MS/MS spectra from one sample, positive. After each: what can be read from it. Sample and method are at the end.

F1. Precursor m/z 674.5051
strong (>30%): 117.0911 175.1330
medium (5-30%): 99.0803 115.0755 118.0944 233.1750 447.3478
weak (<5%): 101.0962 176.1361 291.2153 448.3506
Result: Peaks explained: 233.1750 C12H25O4+, 175.1330 C9H19O3+, 117.0911 C6H13O2+. Likely PPG (11), CC(O)COC(C)COC(C)COC(C)COC(C)COC(C)COC(C)COC(C)COC(C)COC(C)COC(C)CO (C33H68O12, [M+NH4]+). Likely class: Organooxygen compounds. Confidence 0.71. Retention 569 s.
Structure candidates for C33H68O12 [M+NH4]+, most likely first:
  PPG (11), CC(O)COC(C)COC(C)COC(C)COC(C)COC(C)COC(C)COC(C)COC(C)COC(C)COC(C)CO, p=71%
  none of these, p=29%

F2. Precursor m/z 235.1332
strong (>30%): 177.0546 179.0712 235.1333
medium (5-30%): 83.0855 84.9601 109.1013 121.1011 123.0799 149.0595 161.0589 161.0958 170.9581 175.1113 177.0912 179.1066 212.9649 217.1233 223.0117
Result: Neutral losses: H2O to 217.1233, C4H8 to 179.0712, C2H4O2 to 175.1113. Main product ions: 179.0712 C10H11O3+, 177.0546 C10H9O3+. C14H19O3+; most likely C14H18O3 as [M+H]+. No structure assigned. Confidence 0.72. Retention 570 s.

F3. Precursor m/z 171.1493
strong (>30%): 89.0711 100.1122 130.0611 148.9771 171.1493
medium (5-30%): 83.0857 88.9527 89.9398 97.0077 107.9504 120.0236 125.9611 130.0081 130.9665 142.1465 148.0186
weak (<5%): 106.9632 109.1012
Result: Peaks explained: 109.1012 C8H13+, 100.1122 C6H14N+, 89.0711 C3H9N2O+, 83.0857 C6H11+. C9H19N2O+; most likely C9H18N2O as [M+H]+. No structure assigned. Retention 571 s.

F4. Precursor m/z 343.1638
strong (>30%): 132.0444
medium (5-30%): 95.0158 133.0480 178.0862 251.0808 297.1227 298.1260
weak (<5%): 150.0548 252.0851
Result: Neutral losses: C2H6O to 297.1227. Fragment formulas: 297.1227 C17H17N2O3+, 178.0862 C10H12NO2+, 150.0548 C8H8NO2+, 132.0444 C8H6NO+. Tentatively CCOC(=O)Nc1ccccc1Cc1ccccc1NC(=O)OCC or a related isomer (C19H22N2O4, [M+H]+). Likely class: Benzene and substituted derivatives. Confidence 0.52. Retention 573 s.
Structure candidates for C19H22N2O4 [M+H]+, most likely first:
  CCOC(=O)Nc1ccccc1Cc1ccccc1NC(=O)OCC, p=32%
  CCOC(=O)Nc1ccc(Cc2ccc(NC(=O)OCC)cc2)cc1, p=26%
  CCOC(=O)Nc1ccc(Cc2ccccc2NC(=O)OCC)cc1, p=6%
  none of these, p=36%

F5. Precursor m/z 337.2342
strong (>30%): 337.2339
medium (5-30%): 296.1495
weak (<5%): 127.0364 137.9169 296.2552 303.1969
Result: Tentative composition C18H34NaO4+. Retention 576 s.

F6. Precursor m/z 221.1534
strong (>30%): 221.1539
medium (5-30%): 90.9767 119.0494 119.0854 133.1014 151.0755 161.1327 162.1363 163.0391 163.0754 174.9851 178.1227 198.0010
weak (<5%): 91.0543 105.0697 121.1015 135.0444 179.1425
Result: Neutral losses: C2H4O2 to 161.1327. Main product ions: 161.1327 C12H17+, 133.1014 C10H13+, 119.0494 C8H7O+. The ion is C14H21O2+. Retention 577 s.

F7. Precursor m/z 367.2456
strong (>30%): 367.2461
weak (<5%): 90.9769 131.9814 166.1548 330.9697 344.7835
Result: The ion is C19H36NaO5+. This ion alone may not settle the call. Retention 577 s.

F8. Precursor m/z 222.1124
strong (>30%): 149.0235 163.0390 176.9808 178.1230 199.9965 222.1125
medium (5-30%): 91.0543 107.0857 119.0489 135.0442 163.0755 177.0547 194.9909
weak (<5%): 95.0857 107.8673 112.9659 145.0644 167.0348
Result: Neutral losses: CO2 to 178.1230, C2H7N to 177.0547, C3H9N to 163.0390. Fragment formulas: 178.1230 C11H16NO+, 177.0547 C10H9O3+, 163.0755 C10H11O2+, 163.0390 C9H7O3+, 149.0235 C8H5O3+, 119.0489 C8H7O+. Tentative composition C12H16NO3+. Confidence 0.69. Retention 579 s.

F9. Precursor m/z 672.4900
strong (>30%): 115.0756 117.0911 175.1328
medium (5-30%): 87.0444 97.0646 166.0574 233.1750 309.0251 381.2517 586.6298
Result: Assigned ions: 117.0911 C6H13O2+, 115.0756 C6H11O2+. C33H70NO12+; most likely C33H66O12 as [M+NH4]+. No structure assigned. Confidence 0.84. Retention 580 s.
Structure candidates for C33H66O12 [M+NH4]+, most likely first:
  CC(O)COC(C)COC(C)COC(C)COC(C)COC(C)COC(C)COC(C)COC(C)COC(C)COCC1CO1 (in silico), p=13%
  none of these, p=87%

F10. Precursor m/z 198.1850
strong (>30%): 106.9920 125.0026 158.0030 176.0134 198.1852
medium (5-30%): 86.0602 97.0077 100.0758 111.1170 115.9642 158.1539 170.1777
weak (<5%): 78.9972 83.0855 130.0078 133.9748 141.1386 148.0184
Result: The ion is C12H24NO+. A better scan would help confirm this. Much of the strong signal is not assigned to this ion. Retention 580 s.

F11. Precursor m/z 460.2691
strong (>30%): 119.0856
medium (5-30%): 107.0856 120.0889 135.0805 415.2133
weak (<5%): 129.0548 281.1385 416.2160
Result: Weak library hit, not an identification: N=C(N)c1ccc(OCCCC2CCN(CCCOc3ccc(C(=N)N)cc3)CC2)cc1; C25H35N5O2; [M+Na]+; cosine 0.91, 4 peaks. Retention 580 s.

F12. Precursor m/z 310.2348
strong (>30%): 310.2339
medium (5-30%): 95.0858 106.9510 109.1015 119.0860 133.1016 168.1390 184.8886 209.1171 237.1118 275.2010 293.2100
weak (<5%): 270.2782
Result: Neutral losses: NH3 to 293.2100. The ion is C16H33NNaO3+. This ion alone may not settle the call. Retention 581 s.

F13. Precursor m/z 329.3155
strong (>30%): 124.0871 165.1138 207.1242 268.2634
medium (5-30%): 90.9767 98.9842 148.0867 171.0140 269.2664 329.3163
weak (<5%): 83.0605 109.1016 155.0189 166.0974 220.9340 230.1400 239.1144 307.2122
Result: Tentative composition C19H41N2O2+. A better scan would help confirm this. Retention 582 s.

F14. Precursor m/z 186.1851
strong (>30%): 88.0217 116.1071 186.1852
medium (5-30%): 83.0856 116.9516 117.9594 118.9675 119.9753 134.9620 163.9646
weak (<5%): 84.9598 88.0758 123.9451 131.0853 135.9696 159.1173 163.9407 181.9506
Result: Fragment formulas: 116.1071 C6H14NO+, 88.0758 C4H10NO+, 83.0856 C6H11+. C11H24NO+; most likely C11H23NO as [M+H]+. No structure assigned. Retention 583 s.

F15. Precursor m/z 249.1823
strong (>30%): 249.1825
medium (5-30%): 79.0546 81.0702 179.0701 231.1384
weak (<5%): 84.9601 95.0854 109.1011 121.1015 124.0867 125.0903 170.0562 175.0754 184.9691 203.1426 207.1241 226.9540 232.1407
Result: The ion is C14H26NaO2+. This ion alone may not settle the call. Retention 583 s.

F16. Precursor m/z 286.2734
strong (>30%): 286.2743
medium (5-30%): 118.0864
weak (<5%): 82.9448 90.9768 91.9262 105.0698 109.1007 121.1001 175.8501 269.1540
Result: Main product ions: 118.0864 C5H12NO2+, 109.1007 C8H13+, 105.0698 C8H9+. Tentative composition C17H36NO2+. Confidence 0.88. Retention 585 s.

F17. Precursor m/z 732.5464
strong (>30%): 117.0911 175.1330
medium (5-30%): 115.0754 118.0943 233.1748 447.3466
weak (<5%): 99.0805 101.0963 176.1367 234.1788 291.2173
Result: Peaks explained: 175.1330 C9H19O3+, 117.0911 C6H13O2+. Tentatively PPG (12), CC(O)COC(C)COC(C)COC(C)COC(C)COC(C)COC(C)COC(C)COC(C)COC(C)COC(C)COC(C)CO (C36H74O13, [M+NH4]+). Likely class: Organooxygen compounds. Confidence 0.68. Retention 585 s.
Structure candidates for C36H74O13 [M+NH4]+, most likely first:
  PPG (12), CC(O)COC(C)COC(C)COC(C)COC(C)COC(C)COC(C)COC(C)COC(C)COC(C)COC(C)COC(C)CO, p=68%
  OCCCOCCCOCCCOCCCOCCCOCCCOCCCOCCCOCCCOCCCOCCCOCCCO, p=5%
  none of these, p=27%

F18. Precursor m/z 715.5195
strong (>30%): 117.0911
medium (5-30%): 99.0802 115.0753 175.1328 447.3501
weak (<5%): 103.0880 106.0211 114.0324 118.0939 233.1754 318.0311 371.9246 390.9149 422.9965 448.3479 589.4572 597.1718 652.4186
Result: Fragment formulas: 175.1328 C9H19O3+, 117.0911 C6H13O2+. Tentatively PPG (12), CC(O)COC(C)COC(C)COC(C)COC(C)COC(C)COC(C)COC(C)COC(C)COC(C)COC(C)COC(C)CO (C36H74O13, [M+H]+). Likely class: Organooxygen compounds. Confidence 0.67. Retention 586 s.
Structure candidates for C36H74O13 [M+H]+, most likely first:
  PPG (12), CC(O)COC(C)COC(C)COC(C)COC(C)COC(C)COC(C)COC(C)COC(C)COC(C)COC(C)COC(C)CO, p=67%
  none of these, p=33%

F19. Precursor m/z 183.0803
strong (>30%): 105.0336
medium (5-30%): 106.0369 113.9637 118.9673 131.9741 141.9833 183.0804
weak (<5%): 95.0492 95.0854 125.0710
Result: Neutral losses: C6H6 to 105.0336. C13H11O+; most likely C13H10O as [M+H]+. No structure assigned. Likely class: Benzene and substituted derivatives. A better scan would help confirm this. Confidence 0.92. Retention 587 s.
Structure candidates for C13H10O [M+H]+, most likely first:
  Benzophenone, O=C(c1ccccc1)c1ccccc1, p=39%
  none of these, p=61%

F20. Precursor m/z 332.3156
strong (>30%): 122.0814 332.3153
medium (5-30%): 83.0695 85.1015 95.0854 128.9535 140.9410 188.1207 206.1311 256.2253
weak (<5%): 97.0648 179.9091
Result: Assigned ions: 122.0814 C4H12NO3+, 97.0648 C6H9O+, 95.0854 C7H11+, 85.1015 C6H13+. Tentative composition C19H42NO3+. Confidence 0.51. Retention 588 s.
Structure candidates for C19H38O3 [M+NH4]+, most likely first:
  pentadecyl 4-hydroxybutanoate, CCCCCCCCCCCCCCCOC(=O)CCCO, p=12%
  none of these, p=88%

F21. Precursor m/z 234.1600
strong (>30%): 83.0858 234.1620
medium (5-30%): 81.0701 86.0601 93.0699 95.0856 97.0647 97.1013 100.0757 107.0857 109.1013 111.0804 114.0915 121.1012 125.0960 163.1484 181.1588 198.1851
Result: Candidate ion formulas, none certain: C13H20N3O+, score 0.27. Retention 589 s.

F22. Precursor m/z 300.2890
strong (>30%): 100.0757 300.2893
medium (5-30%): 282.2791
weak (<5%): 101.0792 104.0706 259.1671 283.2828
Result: Neutral losses: H2O to 282.2791. Assigned ions: 282.2791 C18H36NO+, 100.0757 C5H10NO+. Likely the lipid SPB 18:1;O2 (C18H37NO2, [M+H]+). Confidence 0.86. Retention 589 s.

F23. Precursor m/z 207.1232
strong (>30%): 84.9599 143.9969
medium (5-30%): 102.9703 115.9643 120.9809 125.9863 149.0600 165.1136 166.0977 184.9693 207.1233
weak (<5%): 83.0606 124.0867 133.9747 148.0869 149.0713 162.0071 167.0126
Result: Neutral losses: C2H2O to 165.1136. Tentative composition C10H15N4O+. This ion alone may not settle the call. Much of the strong signal is not assigned to this ion. Retention 589 s.

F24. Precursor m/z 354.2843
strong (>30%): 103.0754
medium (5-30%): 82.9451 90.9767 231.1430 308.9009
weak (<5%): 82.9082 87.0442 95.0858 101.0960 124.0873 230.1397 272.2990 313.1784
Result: Fragment formulas: 103.0754 C5H11O2+, 101.0960 C6H13O+. C17H40NO6+; most likely C17H36O6 as [M+NH4]+. No structure assigned. Likely class: Organooxygen compounds. Confidence 0.82. Retention 589 s.
Structure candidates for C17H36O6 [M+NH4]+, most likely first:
  CCCCCCOCCOCCOCCOCCOCCOC, p=15%
  none of these, p=85%

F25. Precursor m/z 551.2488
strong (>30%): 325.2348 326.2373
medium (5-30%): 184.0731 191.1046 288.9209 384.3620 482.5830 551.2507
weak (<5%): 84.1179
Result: A weak lead: SQMG 14:0, C23H44O11S, [M+Na]+. Confidence 0.51. Retention 590 s.

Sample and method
Source given for the study: environmental samples
Mass spectrometer: Q Exactive
Preparation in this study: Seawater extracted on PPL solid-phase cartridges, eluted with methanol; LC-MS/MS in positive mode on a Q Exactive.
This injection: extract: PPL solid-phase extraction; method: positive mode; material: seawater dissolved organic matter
Title: Marine DOM Hawaii K-Bay Survey
MassIVE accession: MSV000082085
